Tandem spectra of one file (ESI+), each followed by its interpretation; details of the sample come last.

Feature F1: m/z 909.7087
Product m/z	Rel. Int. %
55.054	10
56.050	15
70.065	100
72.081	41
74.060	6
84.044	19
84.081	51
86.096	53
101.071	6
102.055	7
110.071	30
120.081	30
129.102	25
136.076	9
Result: By mass alone: 129.102 C6H13N2O+, 120.081 C8H10N+, 110.071 C5H8N3+, 86.096 C5H12N+, 84.081 C5H10N+, 84.044 C4H6NO+, 72.081 C4H10N+, 70.065 C4H8N+. Commonly read as 120.081 (phenylalanine immonium), 110.071 (histidine immonium), 86.096 (leucine or isoleucine immonium), though other structures fit. Observed at 310 s.

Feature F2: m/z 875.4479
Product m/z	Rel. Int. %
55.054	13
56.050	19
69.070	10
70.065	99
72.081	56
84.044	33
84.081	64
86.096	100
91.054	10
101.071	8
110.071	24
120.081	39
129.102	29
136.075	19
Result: By mass alone: 129.102 C6H13N2O+, 120.081 C8H10N+, 110.071 C5H8N3+, 86.096 C5H12N+, 84.081 C5H10N+, 84.044 C4H6NO+, 72.081 C4H10N+, 70.065 C4H8N+. Commonly read as 120.081 (phenylalanine immonium), 110.071 (histidine immonium), 86.096 (leucine or isoleucine immonium), though other structures fit. Observed at 307 s.

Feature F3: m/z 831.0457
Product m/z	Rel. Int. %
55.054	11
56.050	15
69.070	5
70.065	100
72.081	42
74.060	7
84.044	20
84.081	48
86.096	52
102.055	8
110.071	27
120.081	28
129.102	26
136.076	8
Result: By mass alone: 129.102 C6H13N2O+, 120.081 C8H10N+, 110.071 C5H8N3+, 86.096 C5H12N+, 84.081 C5H10N+, 84.044 C4H6NO+, 72.081 C4H10N+, 70.065 C4H8N+. Commonly read as 120.081 (phenylalanine immonium), 110.071 (histidine immonium), 86.096 (leucine or isoleucine immonium), though other structures fit. Observed at 307 s.

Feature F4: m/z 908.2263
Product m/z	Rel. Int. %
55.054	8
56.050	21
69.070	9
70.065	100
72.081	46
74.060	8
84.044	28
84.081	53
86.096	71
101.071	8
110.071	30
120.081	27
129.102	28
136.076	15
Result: By mass alone: 129.102 C6H13N2O+, 120.081 C8H10N+, 110.071 C5H8N3+, 86.096 C5H12N+, 84.081 C5H10N+, 84.044 C4H6NO+, 72.081 C4H10N+, 70.065 C4H8N+. Commonly read as 120.081 (phenylalanine immonium), 110.071 (histidine immonium), 86.096 (leucine or isoleucine immonium), though other structures fit. Observed at 308 s.

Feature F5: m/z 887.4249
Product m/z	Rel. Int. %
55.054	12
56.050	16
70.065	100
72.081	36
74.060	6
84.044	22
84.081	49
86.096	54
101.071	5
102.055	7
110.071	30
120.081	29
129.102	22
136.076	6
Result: By mass alone: 129.102 C6H13N2O+, 120.081 C8H10N+, 110.071 C5H8N3+, 86.096 C5H12N+, 84.081 C5H10N+, 84.044 C4H6NO+, 72.081 C4H10N+, 70.065 C4H8N+. Commonly read as 120.081 (phenylalanine immonium), 110.071 (histidine immonium), 86.096 (leucine or isoleucine immonium), though other structures fit. Observed at 309 s.

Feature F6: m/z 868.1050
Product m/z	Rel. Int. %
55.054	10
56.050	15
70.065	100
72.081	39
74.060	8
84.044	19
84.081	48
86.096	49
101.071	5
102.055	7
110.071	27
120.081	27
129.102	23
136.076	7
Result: By mass alone: 129.102 C6H13N2O+, 120.081 C8H10N+, 110.071 C5H8N3+, 86.096 C5H12N+, 84.081 C5H10N+, 84.044 C4H6NO+, 72.081 C4H10N+, 70.065 C4H8N+. Commonly read as 120.081 (phenylalanine immonium), 110.071 (histidine immonium), 86.096 (leucine or isoleucine immonium), though other structures fit. Observed at 309 s.

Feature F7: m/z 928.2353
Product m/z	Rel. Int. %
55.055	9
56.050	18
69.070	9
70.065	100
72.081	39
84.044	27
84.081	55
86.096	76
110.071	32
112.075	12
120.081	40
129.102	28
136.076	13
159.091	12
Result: By mass alone: 129.102 C6H13N2O+, 120.081 C8H10N+, 110.071 C5H8N3+, 86.096 C5H12N+, 84.081 C5H10N+, 84.044 C4H6NO+, 72.081 C4H10N+, 70.065 C4H8N+. Commonly read as 120.081 (phenylalanine immonium), 110.071 (histidine immonium), 86.096 (leucine or isoleucine immonium), though other structures fit. Observed at 308 s.

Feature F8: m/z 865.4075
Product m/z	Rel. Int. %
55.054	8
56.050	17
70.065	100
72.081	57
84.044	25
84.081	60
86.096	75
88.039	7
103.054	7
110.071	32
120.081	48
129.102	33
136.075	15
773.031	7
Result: By mass alone: 129.102 C6H13N2O+, 120.081 C8H10N+, 110.071 C5H8N3+, 86.096 C5H12N+, 84.081 C5H10N+, 84.044 C4H6NO+, 72.081 C4H10N+, 70.065 C4H8N+. Commonly read as 120.081 (phenylalanine immonium), 110.071 (histidine immonium), 86.096 (leucine or isoleucine immonium), though other structures fit. Observed at 308 s.

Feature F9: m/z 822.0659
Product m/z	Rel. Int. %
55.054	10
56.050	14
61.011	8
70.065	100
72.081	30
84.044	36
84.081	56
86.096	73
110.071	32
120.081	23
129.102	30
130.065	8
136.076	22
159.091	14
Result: By mass alone: 129.102 C6H13N2O+, 120.081 C8H10N+, 110.071 C5H8N3+, 86.096 C5H12N+, 84.081 C5H10N+, 84.044 C4H6NO+, 72.081 C4H10N+, 70.065 C4H8N+. Commonly read as 120.081 (phenylalanine immonium), 110.071 (histidine immonium), 86.096 (leucine or isoleucine immonium), though other structures fit. Observed at 306 s.

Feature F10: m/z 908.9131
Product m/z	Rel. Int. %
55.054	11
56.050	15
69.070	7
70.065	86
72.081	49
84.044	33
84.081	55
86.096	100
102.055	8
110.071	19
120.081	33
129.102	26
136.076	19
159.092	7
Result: By mass alone: 136.076 C8H10NO+, 129.102 C6H13N2O+, 120.081 C8H10N+, 86.096 C5H12N+, 84.081 C5H10N+, 84.044 C4H6NO+, 72.081 C4H10N+, 70.065 C4H8N+. Commonly read as 136.076 (tyrosine immonium), 120.081 (phenylalanine immonium), 86.096 (leucine or isoleucine immonium), though other structures fit. Observed at 306 s.

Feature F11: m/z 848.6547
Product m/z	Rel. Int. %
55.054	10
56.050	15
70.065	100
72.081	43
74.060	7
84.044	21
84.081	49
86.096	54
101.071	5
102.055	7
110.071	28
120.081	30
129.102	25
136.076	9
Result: By mass alone: 129.102 C6H13N2O+, 120.081 C8H10N+, 110.071 C5H8N3+, 86.096 C5H12N+, 84.081 C5H10N+, 84.044 C4H6NO+, 72.081 C4H10N+, 70.065 C4H8N+. Commonly read as 120.081 (phenylalanine immonium), 110.071 (histidine immonium), 86.096 (leucine or isoleucine immonium), though other structures fit. Observed at 309 s.

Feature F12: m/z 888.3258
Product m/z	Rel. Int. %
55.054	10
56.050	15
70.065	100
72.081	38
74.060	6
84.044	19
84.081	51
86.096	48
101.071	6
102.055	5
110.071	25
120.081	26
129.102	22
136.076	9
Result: By mass alone: 129.102 C6H13N2O+, 120.081 C8H10N+, 110.071 C5H8N3+, 86.096 C5H12N+, 84.081 C5H10N+, 84.044 C4H6NO+, 72.081 C4H10N+, 70.065 C4H8N+. Commonly read as 120.081 (phenylalanine immonium), 110.071 (histidine immonium), 86.096 (leucine or isoleucine immonium), though other structures fit. Observed at 307 s.

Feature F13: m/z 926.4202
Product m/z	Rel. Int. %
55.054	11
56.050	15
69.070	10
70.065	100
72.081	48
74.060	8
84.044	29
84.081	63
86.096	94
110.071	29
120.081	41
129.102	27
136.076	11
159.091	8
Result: By mass alone: 129.102 C6H13N2O+, 120.081 C8H10N+, 110.071 C5H8N3+, 86.096 C5H12N+, 84.081 C5H10N+, 84.044 C4H6NO+, 72.081 C4H10N+, 70.065 C4H8N+. Commonly read as 120.081 (phenylalanine immonium), 110.071 (histidine immonium), 86.096 (leucine or isoleucine immonium), though other structures fit. Observed at 306 s.

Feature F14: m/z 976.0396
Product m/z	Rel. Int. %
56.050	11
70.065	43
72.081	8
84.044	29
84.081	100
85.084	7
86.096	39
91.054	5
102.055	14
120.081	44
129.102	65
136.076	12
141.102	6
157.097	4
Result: By mass alone: 136.076 C8H10NO+, 129.102 C6H13N2O+, 120.081 C8H10N+, 102.055 C4H8NO2+, 86.096 C5H12N+, 84.081 C5H10N+, 84.044 C4H6NO+, 70.065 C4H8N+. Commonly read as 120.081 (phenylalanine immonium), 86.096 (leucine or isoleucine immonium), 84.081 (lysine or pipecolate immonium), though other structures fit. Observed at 310 s.

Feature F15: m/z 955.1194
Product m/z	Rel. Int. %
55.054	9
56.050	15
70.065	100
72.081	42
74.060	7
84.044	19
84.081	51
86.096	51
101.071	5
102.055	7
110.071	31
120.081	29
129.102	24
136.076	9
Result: By mass alone: 129.102 C6H13N2O+, 120.081 C8H10N+, 110.071 C5H8N3+, 86.096 C5H12N+, 84.081 C5H10N+, 84.044 C4H6NO+, 72.081 C4H10N+, 70.065 C4H8N+. Commonly read as 120.081 (phenylalanine immonium), 110.071 (histidine immonium), 86.096 (leucine or isoleucine immonium), though other structures fit. Observed at 307 s.

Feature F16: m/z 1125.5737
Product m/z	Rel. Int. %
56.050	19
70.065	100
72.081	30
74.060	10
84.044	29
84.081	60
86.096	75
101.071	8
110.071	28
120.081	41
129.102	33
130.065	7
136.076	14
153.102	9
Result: By mass alone: 129.102 C6H13N2O+, 120.081 C8H10N+, 110.071 C5H8N3+, 86.096 C5H12N+, 84.081 C5H10N+, 84.044 C4H6NO+, 72.081 C4H10N+, 70.065 C4H8N+. Commonly read as 120.081 (phenylalanine immonium), 110.071 (histidine immonium), 86.096 (leucine or isoleucine immonium), though other structures fit. Observed at 306 s.

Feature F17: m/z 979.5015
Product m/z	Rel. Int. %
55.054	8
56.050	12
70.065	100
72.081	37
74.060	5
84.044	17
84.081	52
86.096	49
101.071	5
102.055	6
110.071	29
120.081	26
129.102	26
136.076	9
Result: By mass alone: 129.102 C6H13N2O+, 120.081 C8H10N+, 110.071 C5H8N3+, 86.096 C5H12N+, 84.081 C5H10N+, 84.044 C4H6NO+, 72.081 C4H10N+, 70.065 C4H8N+. Commonly read as 120.081 (phenylalanine immonium), 110.071 (histidine immonium), 86.096 (leucine or isoleucine immonium), though other structures fit. Observed at 310 s.

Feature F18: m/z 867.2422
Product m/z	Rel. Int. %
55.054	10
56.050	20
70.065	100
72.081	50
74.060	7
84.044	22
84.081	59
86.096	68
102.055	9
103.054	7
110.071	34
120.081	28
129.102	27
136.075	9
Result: By mass alone: 129.102 C6H13N2O+, 120.081 C8H10N+, 110.071 C5H8N3+, 86.096 C5H12N+, 84.081 C5H10N+, 84.044 C4H6NO+, 72.081 C4H10N+, 70.065 C4H8N+. Commonly read as 120.081 (phenylalanine immonium), 110.071 (histidine immonium), 86.096 (leucine or isoleucine immonium), though other structures fit. Observed at 310 s.

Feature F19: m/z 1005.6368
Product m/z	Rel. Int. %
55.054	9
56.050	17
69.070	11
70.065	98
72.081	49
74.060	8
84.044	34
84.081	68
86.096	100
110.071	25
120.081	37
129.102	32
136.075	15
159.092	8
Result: By mass alone: 129.102 C6H13N2O+, 120.081 C8H10N+, 110.071 C5H8N3+, 86.096 C5H12N+, 84.081 C5H10N+, 84.044 C4H6NO+, 72.081 C4H10N+, 70.065 C4H8N+. Commonly read as 120.081 (phenylalanine immonium), 110.071 (histidine immonium), 86.096 (leucine or isoleucine immonium), though other structures fit. Observed at 305 s.

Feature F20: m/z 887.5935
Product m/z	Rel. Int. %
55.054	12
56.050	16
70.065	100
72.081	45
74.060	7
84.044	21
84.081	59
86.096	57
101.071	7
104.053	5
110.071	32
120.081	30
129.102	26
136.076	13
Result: By mass alone: 129.102 C6H13N2O+, 120.081 C8H10N+, 110.071 C5H8N3+, 86.096 C5H12N+, 84.081 C5H10N+, 84.044 C4H6NO+, 72.081 C4H10N+, 70.065 C4H8N+. Commonly read as 120.081 (phenylalanine immonium), 110.071 (histidine immonium), 86.096 (leucine or isoleucine immonium), though other structures fit. Observed at 311 s.

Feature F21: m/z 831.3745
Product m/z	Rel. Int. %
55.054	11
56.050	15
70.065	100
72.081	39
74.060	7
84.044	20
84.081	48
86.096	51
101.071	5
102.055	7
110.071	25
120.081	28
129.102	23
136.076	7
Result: By mass alone: 129.102 C6H13N2O+, 120.081 C8H10N+, 110.071 C5H8N3+, 86.096 C5H12N+, 84.081 C5H10N+, 84.044 C4H6NO+, 72.081 C4H10N+, 70.065 C4H8N+. Commonly read as 120.081 (phenylalanine immonium), 110.071 (histidine immonium), 86.096 (leucine or isoleucine immonium), though other structures fit. Observed at 310 s.

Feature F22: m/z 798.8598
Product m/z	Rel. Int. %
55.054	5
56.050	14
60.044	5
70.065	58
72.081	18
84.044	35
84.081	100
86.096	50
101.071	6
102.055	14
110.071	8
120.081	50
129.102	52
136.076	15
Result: By mass alone: 136.076 C8H10NO+, 129.102 C6H13N2O+, 120.081 C8H10N+, 86.096 C5H12N+, 84.081 C5H10N+, 84.044 C4H6NO+, 72.081 C4H10N+, 70.065 C4H8N+. Commonly read as 136.076 (tyrosine immonium), 120.081 (phenylalanine immonium), 86.096 (leucine or isoleucine immonium), though other structures fit. Observed at 309 s.

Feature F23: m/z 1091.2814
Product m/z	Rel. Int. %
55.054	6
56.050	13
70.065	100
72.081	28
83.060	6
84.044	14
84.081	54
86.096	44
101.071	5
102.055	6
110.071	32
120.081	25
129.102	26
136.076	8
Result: By mass alone: 129.102 C6H13N2O+, 120.081 C8H10N+, 110.071 C5H8N3+, 86.096 C5H12N+, 84.081 C5H10N+, 84.044 C4H6NO+, 72.081 C4H10N+, 70.065 C4H8N+. Commonly read as 120.081 (phenylalanine immonium), 110.071 (histidine immonium), 86.096 (leucine or isoleucine immonium), though other structures fit. Observed at 310 s.

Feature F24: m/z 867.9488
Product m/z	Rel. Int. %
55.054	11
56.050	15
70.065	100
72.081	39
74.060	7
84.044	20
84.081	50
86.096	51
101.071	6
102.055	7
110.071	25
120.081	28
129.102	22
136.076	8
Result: By mass alone: 129.102 C6H13N2O+, 120.081 C8H10N+, 110.071 C5H8N3+, 86.096 C5H12N+, 84.081 C5H10N+, 84.044 C4H6NO+, 72.081 C4H10N+, 70.065 C4H8N+. Commonly read as 120.081 (phenylalanine immonium), 110.071 (histidine immonium), 86.096 (leucine or isoleucine immonium), though other structures fit. Observed at 310 s.

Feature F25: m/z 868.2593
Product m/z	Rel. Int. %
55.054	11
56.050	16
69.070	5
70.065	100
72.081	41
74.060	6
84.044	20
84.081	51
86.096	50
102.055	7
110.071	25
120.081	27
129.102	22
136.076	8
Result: By mass alone: 129.102 C6H13N2O+, 120.081 C8H10N+, 110.071 C5H8N3+, 86.096 C5H12N+, 84.081 C5H10N+, 84.044 C4H6NO+, 72.081 C4H10N+, 70.065 C4H8N+. Commonly read as 120.081 (phenylalanine immonium), 110.071 (histidine immonium), 86.096 (leucine or isoleucine immonium), though other structures fit. Observed at 308 s.

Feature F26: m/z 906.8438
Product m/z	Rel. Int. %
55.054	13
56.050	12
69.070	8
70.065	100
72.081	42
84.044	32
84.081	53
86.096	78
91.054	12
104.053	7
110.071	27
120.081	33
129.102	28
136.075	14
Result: By mass alone: 129.102 C6H13N2O+, 120.081 C8H10N+, 110.071 C5H8N3+, 86.096 C5H12N+, 84.081 C5H10N+, 84.044 C4H6NO+, 72.081 C4H10N+, 70.065 C4H8N+. Commonly read as 120.081 (phenylalanine immonium), 110.071 (histidine immonium), 86.096 (leucine or isoleucine immonium), though other structures fit. Observed at 306 s.

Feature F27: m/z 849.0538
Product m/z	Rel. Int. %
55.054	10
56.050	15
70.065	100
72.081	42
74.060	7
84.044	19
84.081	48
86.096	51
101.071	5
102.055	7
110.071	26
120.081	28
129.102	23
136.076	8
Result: By mass alone: 129.102 C6H13N2O+, 120.081 C8H10N+, 110.071 C5H8N3+, 86.096 C5H12N+, 84.081 C5H10N+, 84.044 C4H6NO+, 72.081 C4H10N+, 70.065 C4H8N+. Commonly read as 120.081 (phenylalanine immonium), 110.071 (histidine immonium), 86.096 (leucine or isoleucine immonium), though other structures fit. Observed at 309 s.

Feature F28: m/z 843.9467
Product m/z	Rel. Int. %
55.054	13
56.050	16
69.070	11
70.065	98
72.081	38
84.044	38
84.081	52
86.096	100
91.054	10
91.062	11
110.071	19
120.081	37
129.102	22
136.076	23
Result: By mass alone: 136.076 C8H10NO+, 129.102 C6H13N2O+, 120.081 C8H10N+, 86.096 C5H12N+, 84.081 C5H10N+, 84.044 C4H6NO+, 72.081 C4H10N+, 70.065 C4H8N+. Commonly read as 136.076 (tyrosine immonium), 120.081 (phenylalanine immonium), 86.096 (leucine or isoleucine immonium), though other structures fit. Observed at 307 s.

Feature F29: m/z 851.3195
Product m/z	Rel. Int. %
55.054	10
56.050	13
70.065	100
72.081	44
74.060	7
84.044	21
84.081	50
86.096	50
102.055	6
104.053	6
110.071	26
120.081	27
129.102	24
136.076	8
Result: By mass alone: 129.102 C6H13N2O+, 120.081 C8H10N+, 110.071 C5H8N3+, 86.096 C5H12N+, 84.081 C5H10N+, 84.044 C4H6NO+, 72.081 C4H10N+, 70.065 C4H8N+. Commonly read as 120.081 (phenylalanine immonium), 110.071 (histidine immonium), 86.096 (leucine or isoleucine immonium), though other structures fit. Observed at 308 s.

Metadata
Source: Mus musculus
Instrument: Q Exactive
This injection: material: kidney; genotype: Baat knockout; extract: 70% methanol
Data set: BAAT knockout mouse metabolome
Tags: Mouse, bile acid, BAAT
Accession: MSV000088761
